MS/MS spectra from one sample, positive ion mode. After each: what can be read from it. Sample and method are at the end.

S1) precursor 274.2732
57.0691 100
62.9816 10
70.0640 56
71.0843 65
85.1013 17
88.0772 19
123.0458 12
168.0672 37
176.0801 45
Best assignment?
Ion formula C16H36NO2+; adduct and structure open. A better scan would help confirm this. Observed at 6.5 min.

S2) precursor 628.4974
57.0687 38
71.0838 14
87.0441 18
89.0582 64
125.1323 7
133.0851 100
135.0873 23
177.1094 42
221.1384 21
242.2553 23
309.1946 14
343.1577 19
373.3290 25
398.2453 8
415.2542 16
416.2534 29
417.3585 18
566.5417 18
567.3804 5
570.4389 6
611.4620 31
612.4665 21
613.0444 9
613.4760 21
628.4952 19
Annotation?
Tentative composition C32H70NO10+. Observed at 6.5 min.

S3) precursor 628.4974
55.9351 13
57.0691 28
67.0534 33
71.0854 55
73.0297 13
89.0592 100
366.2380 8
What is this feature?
Ion C32H70NO10+, likely [M+NH4]+ of C32H66O10; structure open. Likely class: Organooxygen compounds. Estimated probability 0.90. Observed at 6.5 min.
Structure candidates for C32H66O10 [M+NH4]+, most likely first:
  CCCCCCCCCCCCCCOCCOCCOCCOCCOCCOCCOCCOCCOCCO 0.54
  CCCCCCCCCCCCOCCCCOCCOCCOCCOCCOCCOCCOCCOCCO 0.03
  not listed 0.43
Assigned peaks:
  89.0592 = C4H9O2+
  71.0854 = C5H11+
  67.0534 = C5H7+
  57.0691 = C4H9+

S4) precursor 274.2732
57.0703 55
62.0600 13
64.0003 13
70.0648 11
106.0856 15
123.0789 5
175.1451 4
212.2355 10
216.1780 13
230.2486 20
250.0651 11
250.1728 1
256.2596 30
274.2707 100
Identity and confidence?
Fragments with one fitting formula: 106.0856 C4H12NO2+, 70.0648 C4H8N+, 62.0600 C2H8NO+, 57.0703 C4H9+. Commonly read as 70.0648 (proline immonium), though other structures fit. Formula: undetermined. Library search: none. Observed at 6.5 min.

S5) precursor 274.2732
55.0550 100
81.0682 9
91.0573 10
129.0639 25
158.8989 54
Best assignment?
Ion formula C16H36NO2+; adduct and structure open. A better scan would help confirm this. Estimated probability 0.95. Observed at 6.5 min.
Assigned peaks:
  55.0550 = C4H7+

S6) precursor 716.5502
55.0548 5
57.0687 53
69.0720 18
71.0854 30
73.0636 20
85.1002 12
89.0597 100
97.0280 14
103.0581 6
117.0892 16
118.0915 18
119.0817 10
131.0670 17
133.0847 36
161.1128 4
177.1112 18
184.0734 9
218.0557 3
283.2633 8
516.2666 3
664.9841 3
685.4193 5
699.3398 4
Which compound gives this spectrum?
Tentative composition C36H78NO12+. A better scan would help confirm this. Observed at 6.5 min.

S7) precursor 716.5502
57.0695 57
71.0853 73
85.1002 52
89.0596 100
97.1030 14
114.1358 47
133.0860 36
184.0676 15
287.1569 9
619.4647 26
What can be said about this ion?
Tentative composition C36H78NO12+. Estimated probability 0.77. Observed at 6.5 min.
Assigned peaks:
  133.0860 = C6H13O3+
  89.0596 = C4H9O2+
  85.1002 = C6H13+
  71.0853 = C5H11+
  57.0695 = C4H9+

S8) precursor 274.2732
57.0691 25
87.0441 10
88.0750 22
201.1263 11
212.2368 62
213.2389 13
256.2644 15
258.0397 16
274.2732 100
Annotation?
Ion C16H36NO2+, likely [M+H]+ of C16H35NO2; structure open. Estimated probability 0.78. Observed at 6.5 min.
Structure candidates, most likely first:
  Lauryldiethanolamine, CCCCCCCCCCCCN(CCO)CCO as [M+H]+ 0.10
  Palmitic acid, CCCCCCCCCCCCCCCC(=O)O as [M+NH4]+ 0.08
  not listed 0.82
Assigned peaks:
  274.2732 = C16H36NO2+ precursor
  256.2644 = C16H34NO+ (loss of H2O)
  212.2368 = C14H30N+ (loss of C2H6O2)
  88.0750 = C4H10NO+ (loss of C12H26O)
  87.0441 = C4H7O2+ (loss of C12H29N)
  57.0691 = C4H9+

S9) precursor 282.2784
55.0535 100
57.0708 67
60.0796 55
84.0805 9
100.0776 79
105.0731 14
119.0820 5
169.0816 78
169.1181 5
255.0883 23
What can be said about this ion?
Ion formula C18H36NO+; adduct and structure open. Observed at 6.5 min.

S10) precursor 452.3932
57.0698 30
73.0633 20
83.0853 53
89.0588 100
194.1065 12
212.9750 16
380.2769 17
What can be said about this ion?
Tentative composition C24H54NO6+. Estimated probability 0.69. Observed at 6.5 min.
Structure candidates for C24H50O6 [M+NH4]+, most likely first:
  CCCCCCCCCCCCCCOCCOCCOCCOCCOCCO 0.22
  not listed 0.78
Assigned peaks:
  83.0853 = C6H11+
  57.0698 = C4H9+

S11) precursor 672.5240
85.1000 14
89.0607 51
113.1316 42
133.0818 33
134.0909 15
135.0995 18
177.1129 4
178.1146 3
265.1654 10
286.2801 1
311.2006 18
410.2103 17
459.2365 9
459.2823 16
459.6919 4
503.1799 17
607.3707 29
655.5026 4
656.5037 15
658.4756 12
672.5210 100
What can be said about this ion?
Tentative composition C34H74NO11+. Observed at 6.5 min.

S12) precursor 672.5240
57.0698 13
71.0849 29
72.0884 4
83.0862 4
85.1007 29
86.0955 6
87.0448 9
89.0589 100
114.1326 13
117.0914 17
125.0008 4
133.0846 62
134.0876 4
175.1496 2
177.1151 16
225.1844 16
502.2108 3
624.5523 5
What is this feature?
Tentatively CCCCCCCCCCCCCCOCCOCCOCCOCCOCCOCCOCCOCCOCCOCCO or a related isomer (C34H70O11, [M+NH4]+). Likely class: Organooxygen compounds. Estimated probability 0.58. Observed at 6.5 min.
Structure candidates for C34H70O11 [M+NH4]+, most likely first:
  CCCCCCCCCCCCCCOCCOCCOCCOCCOCCOCCOCCOCCOCCOCCO 0.58
  not listed 0.42
Assigned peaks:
  225.1844 = C14H25O2+
  177.1151 = C11H15NO+•
  117.0914 = C6H13O2+
  89.0589 = C4H9O2+
  87.0448 = C4H7O2+
  85.1007 = C6H13+
  83.0862 = C6H11+
  71.0849 = C5H11+
  57.0698 = C4H9+

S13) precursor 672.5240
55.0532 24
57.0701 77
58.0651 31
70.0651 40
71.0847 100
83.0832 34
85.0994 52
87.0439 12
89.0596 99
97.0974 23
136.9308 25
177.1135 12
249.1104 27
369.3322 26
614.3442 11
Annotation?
Ion formula C34H74NO11+; adduct and structure open. A better scan would help confirm this. Estimated probability 0.91. Observed at 6.5 min.
Assigned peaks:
  89.0596 = C4H9O2+
  87.0439 = C4H7O2+
  71.0847 = C5H11+
  57.0701 = C4H9+
  55.0532 = C4H7+

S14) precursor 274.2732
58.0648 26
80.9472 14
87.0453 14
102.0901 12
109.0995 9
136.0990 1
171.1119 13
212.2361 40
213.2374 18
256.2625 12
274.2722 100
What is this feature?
Ion C16H36NO2+, likely [M+H]+ of C16H35NO2; structure open. Observed at 6.5 min.

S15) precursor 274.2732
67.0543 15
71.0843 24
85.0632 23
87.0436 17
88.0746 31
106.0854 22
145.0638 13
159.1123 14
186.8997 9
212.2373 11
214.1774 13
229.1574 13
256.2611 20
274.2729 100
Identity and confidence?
Ion C16H36NO2+, likely [M+H]+ of C16H35NO2; structure open. Observed at 6.6 min.

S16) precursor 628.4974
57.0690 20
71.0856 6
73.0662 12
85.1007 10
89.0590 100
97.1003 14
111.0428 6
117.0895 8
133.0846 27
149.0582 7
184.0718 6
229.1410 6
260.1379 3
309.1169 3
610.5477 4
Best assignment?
Ion C32H70NO10+, likely [M+NH4]+ of C32H66O10; structure open. A better scan would help confirm this. Estimated probability 0.83. Observed at 6.6 min.
Structure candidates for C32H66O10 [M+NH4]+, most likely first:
  CCCCCCCCCCCCCCOCCOCCOCCOCCOCCOCCOCCOCCOCCO 0.30
  CCCCCCCOCCOCCOCCOCCOCCOCCOCCOCCOCCOCCCCCCC 0.09
  CCCCCCCCCCCCOCCCCOCCOCCOCCOCCOCCOCCOCCOCCO 0.04
  CCCCCCCCOCCOCCOCCOCCOCCOCCOCCOCCOCCOCCCCCC 0.03
  not listed 0.54
Assigned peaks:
  97.1003 = C7H13+
  89.0590 = C4H9O2+
  85.1007 = C6H13+
  71.0856 = C5H11+
  57.0690 = C4H9+

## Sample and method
Source: Tunicata
MS platform: 6545 Q-TOF LC/MS
Study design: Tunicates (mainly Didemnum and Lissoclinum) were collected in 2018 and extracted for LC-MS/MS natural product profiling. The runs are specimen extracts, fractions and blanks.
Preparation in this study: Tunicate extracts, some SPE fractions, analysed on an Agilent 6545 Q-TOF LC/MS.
Material: tunicate
Method: Agilent 6545 Q-TOF LC/MS
Project: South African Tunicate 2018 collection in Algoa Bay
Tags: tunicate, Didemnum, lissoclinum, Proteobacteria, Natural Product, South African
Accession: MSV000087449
